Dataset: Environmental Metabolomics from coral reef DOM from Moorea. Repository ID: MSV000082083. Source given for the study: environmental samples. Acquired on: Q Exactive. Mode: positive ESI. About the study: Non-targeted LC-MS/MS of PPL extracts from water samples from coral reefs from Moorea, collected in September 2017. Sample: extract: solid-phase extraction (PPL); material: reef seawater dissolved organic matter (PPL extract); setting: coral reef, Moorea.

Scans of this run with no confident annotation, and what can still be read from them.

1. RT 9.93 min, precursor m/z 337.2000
(115.0754 19) C6H11O2+;(131.0856 16);(145.1012 11);(185.1327 15) C14H17+;(199.1483 13) C15H19+;(209.1328 24) C16H17+;(227.1433 100) C16H19O+;(255.1381 16) C17H19O2+ loss of C2H10O3;(259.1694 27) C17H23O2+ loss of C2H6O3;(273.1485 31) C17H21O3+ loss of C2H8O2
ID: Ion C19H29O5+, likely [M+H]+ of C19H28O5; structure open. Confidence 0.84.

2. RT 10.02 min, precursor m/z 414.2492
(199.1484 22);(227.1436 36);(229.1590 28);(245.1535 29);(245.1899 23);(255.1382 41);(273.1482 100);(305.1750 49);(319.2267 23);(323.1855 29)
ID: Ion C21H36NO7+, likely [M+NH4]+ of C21H32O7; structure open.

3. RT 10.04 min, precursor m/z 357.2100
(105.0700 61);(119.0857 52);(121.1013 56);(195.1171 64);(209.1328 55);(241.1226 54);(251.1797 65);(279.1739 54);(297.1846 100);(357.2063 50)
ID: Small ions: 121.1013 C9H13+, 119.0857 C9H11+, 105.0700 C8H9+. No confident formula. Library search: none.

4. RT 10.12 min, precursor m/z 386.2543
(115.0754 16) C6H11O2+;(211.1483 18) C16H19+;(227.1433 37);(229.1589 100);(245.1537 18);(259.1693 16) C17H23O2+;(261.1849 54) C17H25O2+;(273.1485 35) C17H21O3+;(305.1745 22) C18H25O4+ loss of C2H11NO2;(337.2010 22) C19H29O5+ loss of CH7NO
ID: Ion C20H36NO6+, likely [M+NH4]+ of C20H32O6; structure open. A better scan would help confirm this. Confidence 0.90.

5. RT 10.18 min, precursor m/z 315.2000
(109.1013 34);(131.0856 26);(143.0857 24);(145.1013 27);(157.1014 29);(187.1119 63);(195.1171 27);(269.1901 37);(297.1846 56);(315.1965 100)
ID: Likely calcium adduct ion: CaC16H34NCl+. Confidence 0.51.

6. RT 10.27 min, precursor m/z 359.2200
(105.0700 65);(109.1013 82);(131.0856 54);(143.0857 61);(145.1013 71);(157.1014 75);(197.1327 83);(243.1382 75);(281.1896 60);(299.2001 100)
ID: Small ions: 157.1014 C12H13+, 143.0857 C11H11+, 109.1013 C8H13+, 105.0700 C8H9+. Tentative formulas, best first: C20H32NaO4+ (score 0.09, explains 94%). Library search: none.

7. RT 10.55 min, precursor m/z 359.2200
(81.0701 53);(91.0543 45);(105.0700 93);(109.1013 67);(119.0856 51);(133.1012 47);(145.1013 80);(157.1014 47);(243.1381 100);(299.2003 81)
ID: Small ions: 157.1014 C12H13+, 133.1012 C10H13+, 119.0856 C9H11+, 109.1013 C8H13+, 105.0700 C8H9+, 91.0543 C7H7+, 81.0701 C6H9+. Possible markers: 91.0543 (benzyl or tropylium). No confident formula. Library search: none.

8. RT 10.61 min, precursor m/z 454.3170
(171.0804 42) C12H11O+;(183.1168 29) C14H15+;(197.1324 59) C15H17+;(225.1275 43) C16H17O+;(227.1431 37) C16H19O+;(253.1950 67);(281.1897 100);(313.2156 53);(341.2113 28) C22H29O3+;(373.2375 60) C23H33O4+ loss of C2H11NO2
ID: Ion C25H44NO6+, likely [M+NH4]+ of C25H40O6; structure open. Confidence 0.96.
Candidates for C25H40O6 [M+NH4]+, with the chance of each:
  COC1CC2(OC)OC(OC)C3C(OC(C)=O)CC(C(C)=CCC=C(C)C)C3C2C1C (0.12)
  something else (0.88)

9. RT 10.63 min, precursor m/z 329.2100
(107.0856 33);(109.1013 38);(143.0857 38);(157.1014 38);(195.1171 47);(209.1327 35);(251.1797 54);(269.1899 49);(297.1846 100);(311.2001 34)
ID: Neutral losses: H2O to 311.2001, CH4O to 297.1846, C2H4O2 to 269.1899. Small ions: 157.1014 C12H13+, 143.0857 C11H11+, 109.1013 C8H13+, 107.0856 C8H11+. No confident formula. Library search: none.

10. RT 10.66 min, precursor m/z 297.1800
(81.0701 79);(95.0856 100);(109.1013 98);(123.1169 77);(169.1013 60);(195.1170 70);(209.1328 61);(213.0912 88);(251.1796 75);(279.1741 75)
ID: Small ions: 123.1169 C9H15+, 109.1013 C8H13+, 95.0856 C7H11+, 81.0701 C6H9+. No confident formula. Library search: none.

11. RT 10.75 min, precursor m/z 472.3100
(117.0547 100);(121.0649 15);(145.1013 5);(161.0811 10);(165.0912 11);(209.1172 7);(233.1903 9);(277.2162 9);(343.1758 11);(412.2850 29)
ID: Small ions: 165.0912 C10H13O2+, 161.0811 C7H13O4+, 121.0649 C8H9O+, 117.0547 C5H9O3+. Tentative formulas, best first: C25H46NO5S+ (score 0.23, explains 82%). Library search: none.

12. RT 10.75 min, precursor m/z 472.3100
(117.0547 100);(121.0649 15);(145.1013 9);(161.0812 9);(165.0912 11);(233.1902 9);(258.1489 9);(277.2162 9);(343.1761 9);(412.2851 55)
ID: Small ions: 165.0912 C10H13O2+, 161.0812 C7H13O4+, 121.0649 C8H9O+, 117.0547 C5H9O3+. No confident formula. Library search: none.

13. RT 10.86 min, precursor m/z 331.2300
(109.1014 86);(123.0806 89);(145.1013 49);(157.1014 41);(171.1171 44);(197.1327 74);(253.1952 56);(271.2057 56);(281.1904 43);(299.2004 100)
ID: Likely calcium adduct ion: CaC18H33N3+. Confidence 0.51.

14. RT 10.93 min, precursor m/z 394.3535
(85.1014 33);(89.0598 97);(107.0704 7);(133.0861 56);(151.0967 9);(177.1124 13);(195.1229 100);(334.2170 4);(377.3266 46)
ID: Neutral losses: NH3 to 377.3266. Small ions: 151.0967 C6H15O4+, 133.0861 C6H13O3+, 107.0704 C4H11O3+, 89.0598 C4H9O2+, 85.1014 C6H13+. Possible markers: 133.0861 (polyethylene glycol unit), 89.0598 (polyethylene glycol unit). No confident formula. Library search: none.

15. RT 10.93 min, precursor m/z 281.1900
(81.0701 57) C6H9+;(83.0857 36) C6H11+;(95.0856 62) C7H11+;(96.0889 34);(97.1012 25) C7H13+;(109.1013 43) C8H13+;(110.1046 29);(246.2299 66);(264.2404 100);(281.1896 87) C20H25O+ precursor
ID: The ion is C20H25O+. A better scan would help confirm this. Confidence 0.90.

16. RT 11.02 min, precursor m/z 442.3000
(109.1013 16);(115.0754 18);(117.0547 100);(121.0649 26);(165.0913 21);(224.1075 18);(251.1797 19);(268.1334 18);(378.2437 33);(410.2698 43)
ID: Small ions: 165.0913 C10H13O2+, 121.0649 C8H9O+, 117.0547 C5H9O3+, 115.0754 C6H11O2+, 109.1013 C8H13+. No confident formula. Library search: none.

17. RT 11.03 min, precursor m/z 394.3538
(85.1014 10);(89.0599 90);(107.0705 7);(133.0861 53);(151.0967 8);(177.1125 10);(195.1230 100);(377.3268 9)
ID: Small ions: 151.0967 C6H15O4+, 133.0861 C6H13O3+, 107.0705 C4H11O3+, 89.0599 C4H9O2+, 85.1014 C6H13+. Possible markers: 133.0861 (polyethylene glycol unit), 89.0599 (polyethylene glycol unit). No confident formula. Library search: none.

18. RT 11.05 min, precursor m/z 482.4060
(85.1014 10) C6H13+;(89.0599 100);(131.0857 51);(133.0861 66);(145.1015 12);(177.1127 22);(227.2011 15) C14H27O2+;(283.1752 46) C12H27O7+;(380.2599 15);(412.2856 23)
ID: Ion C25H56NO7+, likely [M+NH4]+ of C25H52O7; structure open. Likely class: Organooxygen compounds. A better scan would help confirm this. Confidence 0.84.
Candidates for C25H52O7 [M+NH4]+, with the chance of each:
  CCCCCCCCCCCCCOCCOCCOCCOCCOCCOCCO (0.22)
  CCCCCCCCCCCC(C)OCCOCCOCCOCCOCCOCCO (in silico) (0.06)
  something else (0.72)

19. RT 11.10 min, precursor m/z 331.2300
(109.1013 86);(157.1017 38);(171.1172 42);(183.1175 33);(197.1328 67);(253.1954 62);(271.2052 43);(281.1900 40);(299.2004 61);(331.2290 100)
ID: Likely calcium adduct ion: CaC18H33N3+. Confidence 0.51.

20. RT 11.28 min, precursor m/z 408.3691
(85.1013 14) C6H13+;(89.0598 80);(107.0704 6) C4H11O3+;(133.0860 48);(151.0967 8) C6H15O4+;(177.1122 10);(195.1229 100) C8H19O5+;(391.3422 9) C22H47O5+ loss of NH3;(408.3635 30)
ID: [M+NH4]+ of C22H46O5; a weak lead is 2-[2-[2-(2-tetradecoxyethoxy)ethoxy]ethoxy]ethanol, CCCCCCCCCCCCCCOCCOCCOCCOCCO or something close to it. Likely class: Organooxygen compounds. Confidence 0.64.
Candidates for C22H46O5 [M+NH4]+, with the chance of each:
  2-[2-[2-(2-tetradecoxyethoxy)ethoxy]ethoxy]ethanol, CCCCCCCCCCCCCCOCCOCCOCCOCCO (0.64)
  something else (0.36)

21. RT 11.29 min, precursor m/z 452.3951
(85.1013 13) C6H13+;(89.0598 100);(133.0860 75);(151.0969 5) C6H15O4+;(177.1125 14);(195.1230 6) C8H19O5+;(239.1491 76) C10H23O6+;(435.3676 9) C24H51O6+ loss of NH3;(447.3510 3)
ID: Likely CCCCCCCCCCCCCCOCCOCCOCCOCCOCCO or a close isomer (C24H50O6, [M+NH4]+). Likely class: Organooxygen compounds. Confidence 0.74.
Candidates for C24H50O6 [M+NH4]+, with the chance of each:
  CCCCCCCCCCCCCCOCCOCCOCCOCCOCCO (0.74)
  something else (0.26)

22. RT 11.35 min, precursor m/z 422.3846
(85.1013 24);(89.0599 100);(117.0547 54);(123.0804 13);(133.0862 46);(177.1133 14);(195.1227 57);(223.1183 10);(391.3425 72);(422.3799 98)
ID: Neutral losses: CH5N to 391.3425. Small ions: 133.0862 C6H13O3+, 123.0804 C8H11O+, 117.0547 C5H9O3+, 89.0599 C4H9O2+, 85.1013 C6H13+. Possible markers: 133.0862 (polyethylene glycol unit), 89.0599 (polyethylene glycol unit). No confident formula. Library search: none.

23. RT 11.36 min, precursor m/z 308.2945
(81.0702 100) C6H9+;(83.0857 51) C6H11+;(95.0856 87) C7H11+;(97.1013 48) C7H13+;(109.1014 67) C8H13+;(123.1173 36) C9H15+;(133.1010 34) C10H13+;(273.2575 53) C20H33+ loss of H2O + NH3;(291.2688 84) C20H35O+ loss of NH3;(308.2931 67) C20H38NO+ precursor
ID: Tentatively the lipid FA 20:2 amide (C20H37NO, [M+H]+). Confidence 0.50.

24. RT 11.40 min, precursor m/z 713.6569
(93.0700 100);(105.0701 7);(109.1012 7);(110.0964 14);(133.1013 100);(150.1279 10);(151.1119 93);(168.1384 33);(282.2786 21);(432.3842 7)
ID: Tentative formulas, best first: C46H85N2O3+ (score 0.54, explains 94%). The first would be C46H84N2O3 as [M+H]+. Assuming C46H85N2O3+: assigned ions: 432.3842 C28H50NO2+, 282.2786 C18H36NO+, 168.1384 C10H18NO+, 151.1119 C10H15O+, 150.1279 C10H16N+, 133.1013 C10H13+, 110.0964 C7H12N+, 109.1012 C8H13+, 105.0701 C8H9+, 93.0700 C7H9+. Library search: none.

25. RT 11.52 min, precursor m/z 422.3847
(85.1014 14) C6H13+;(89.0598 97);(107.0704 8) C4H11O3+;(133.0860 51);(151.0967 10) C6H15O4+;(177.1124 11);(195.1229 100) C8H19O5+;(405.3579 8) C23H49O5+ loss of NH3;(422.3791 17)
ID: [M+NH4]+ of C23H48O5; a weak lead is 2-[2-[2-(2-pentadecoxyethoxy)ethoxy]ethoxy]ethanol, CCCCCCCCCCCCCCCOCCOCCOCCOCCO or something close to it. Likely class: Organooxygen compounds. Confidence 0.51.
Candidates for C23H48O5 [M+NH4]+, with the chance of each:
  2-[2-[2-(2-pentadecoxyethoxy)ethoxy]ethoxy]ethanol, CCCCCCCCCCCCCCCOCCOCCOCCOCCO (0.51)
  something else (0.49)

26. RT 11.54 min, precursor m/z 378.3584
(85.1014 12) C6H13+;(89.0599 85);(107.0703 5) C4H11O3+;(129.0184 6);(133.0860 14);(151.0967 100) C6H15O4+;(185.0809 5);(337.2567 4)
ID: [M+NH4]+ of C21H44O4; a weak lead is 2-[2-(2-pentadecoxyethoxy)ethoxy]ethanol, CCCCCCCCCCCCCCCOCCOCCOCCO or something close to it. Likely class: Organooxygen compounds. Confidence 0.65.
Candidates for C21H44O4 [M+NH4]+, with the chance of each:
  2-[2-(2-pentadecoxyethoxy)ethoxy]ethanol, CCCCCCCCCCCCCCCOCCOCCOCCO (0.65)
  something else (0.35)

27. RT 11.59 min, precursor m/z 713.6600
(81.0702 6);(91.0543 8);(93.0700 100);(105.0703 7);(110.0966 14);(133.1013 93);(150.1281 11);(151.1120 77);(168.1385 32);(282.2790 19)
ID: Small ions: 168.1385 C10H18NO+, 151.1120 C10H15O+, 150.1281 C10H16N+, 133.1013 C10H13+, 110.0966 C7H12N+, 105.0703 C8H9+, 93.0700 C7H9+, 91.0543 C7H7+, 81.0702 C6H9+. No confident formula. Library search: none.

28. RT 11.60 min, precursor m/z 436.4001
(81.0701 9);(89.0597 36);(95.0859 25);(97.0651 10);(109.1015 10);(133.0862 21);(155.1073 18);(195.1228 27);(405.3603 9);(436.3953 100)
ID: Small ions: 155.1073 C9H15O2+, 133.0862 C6H13O3+, 109.1015 C8H13+, 97.0651 C6H9O+, 95.0859 C7H11+, 89.0597 C4H9O2+, 81.0701 C6H9+. Possible markers: 133.0862 (polyethylene glycol unit), 89.0597 (polyethylene glycol unit). No confident formula. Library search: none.

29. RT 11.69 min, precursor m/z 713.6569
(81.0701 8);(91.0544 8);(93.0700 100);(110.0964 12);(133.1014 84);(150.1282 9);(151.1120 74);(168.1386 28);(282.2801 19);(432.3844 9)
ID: Tentative formulas, best first: C46H85N2O3+ (score 0.58, explains 96%). The first would be C46H84N2O3 as [M+H]+. Assuming C46H85N2O3+: fragments: 432.3844 C28H50NO2+, 282.2801 C18H36NO+, 168.1386 C10H18NO+, 151.1120 C10H15O+, 150.1282 C10H16N+, 133.1014 C10H13+, 110.0964 C7H12N+, 93.0700 C7H9+, 91.0544 C7H7+, 81.0701 C6H9+. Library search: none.

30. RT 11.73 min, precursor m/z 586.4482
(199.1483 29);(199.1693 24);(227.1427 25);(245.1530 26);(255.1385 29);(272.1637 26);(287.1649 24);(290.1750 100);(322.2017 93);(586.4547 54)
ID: No confident formula. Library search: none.

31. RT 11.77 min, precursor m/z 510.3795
(83.0493 100) C5H7O+;(93.0699 23) C7H9+;(109.1014 46) C8H13+;(133.1010 22) C10H13+;(183.1165 24) C14H15+;(197.1331 40) C15H17+;(199.1481 25) C15H19+;(201.1277 71) C14H17O+;(213.1277 29) C15H17O+;(299.2004 49)
ID: Tentative composition C29H52NO6+. Confidence 0.72.

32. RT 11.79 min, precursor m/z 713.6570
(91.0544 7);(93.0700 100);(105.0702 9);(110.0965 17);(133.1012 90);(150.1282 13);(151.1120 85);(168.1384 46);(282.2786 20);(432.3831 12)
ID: Small ions: 168.1384 C10H18NO+, 151.1120 C10H15O+, 150.1282 C10H16N+, 133.1012 C10H13+, 110.0965 C7H12N+, 105.0702 C8H9+, 93.0700 C7H9+, 91.0544 C7H7+. Tentative formulas, best first: C46H85N2O3+ (score 0.30, explains 91%). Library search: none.

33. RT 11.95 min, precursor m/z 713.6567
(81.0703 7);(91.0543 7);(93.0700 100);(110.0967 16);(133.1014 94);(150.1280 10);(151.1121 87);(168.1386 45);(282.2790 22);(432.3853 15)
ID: Tentative formulas, best first: C46H85N2O3+ (score 0.63, explains 98%). The first would be C46H84N2O3 as [M+H]+. Assuming C46H85N2O3+: fragment formulas: 432.3853 C28H50NO2+, 282.2790 C18H36NO+, 168.1386 C10H18NO+, 151.1121 C10H15O+, 150.1280 C10H16N+, 133.1014 C10H13+, 110.0967 C7H12N+, 93.0700 C7H9+, 91.0543 C7H7+, 81.0703 C6H9+. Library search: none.

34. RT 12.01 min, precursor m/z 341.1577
(119.0857 5) C9H11+;(145.1013 5);(157.1015 6) C12H13+;(169.1015 6) C13H13+;(197.1329 8);(211.1484 5);(253.1950 5);(281.1902 11);(285.0938 8) C11H18NaO7+ loss of C4H8;(341.1576 100) C15H26NaO7+ precursor
ID: Ion C15H26NaO7+, likely [M+Na]+ of C15H26O7; structure open. A better scan would help confirm this. Confidence 0.91.
